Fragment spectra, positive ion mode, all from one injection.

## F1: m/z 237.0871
mz[120.045]=31.08 C7H6NO+
mz[121.029]=11.44 C7H5O2+
mz[162.055]=100.00 C9H8NO2+ (*C(=O)c1ccc(NC(C)=O)cc1)
mz[163.058]=9.61
-> [M+H]+ of C11H12N2O4, probably 2-[(4-acetamidobenzoyl)amino]acetic acid, CC(=O)Nc1ccc(C(=O)NCC(=O)O)cc1. Confidence 0.72. RT 1.5 min.
Chance of each structure for C11H12N2O4 [M+H]+: 2-[(4-acetamidobenzoyl)amino]acetic acid, CC(=O)Nc1ccc(C(=O)NCC(=O)O)cc1: 72% | not listed: 28%

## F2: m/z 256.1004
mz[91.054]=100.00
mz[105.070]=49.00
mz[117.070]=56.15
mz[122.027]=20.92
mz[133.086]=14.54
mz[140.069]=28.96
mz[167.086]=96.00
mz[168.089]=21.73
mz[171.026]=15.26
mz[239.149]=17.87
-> Small ions: 117.070 C9H9+, 105.070 C8H9+, 91.054 C7H7+. No formula scored well. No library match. RT 2.1 min.

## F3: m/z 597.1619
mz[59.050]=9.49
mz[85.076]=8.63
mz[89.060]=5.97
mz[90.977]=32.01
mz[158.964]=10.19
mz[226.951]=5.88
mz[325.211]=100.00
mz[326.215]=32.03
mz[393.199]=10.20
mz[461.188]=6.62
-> Small ions: 89.060 C4H9O2+, 85.076 C4H9N2+, 59.050 C3H7O+. No formula scored well. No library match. RT 6.6 min.

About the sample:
Source: Homo sapiens
Instrument: Q Exactive
Study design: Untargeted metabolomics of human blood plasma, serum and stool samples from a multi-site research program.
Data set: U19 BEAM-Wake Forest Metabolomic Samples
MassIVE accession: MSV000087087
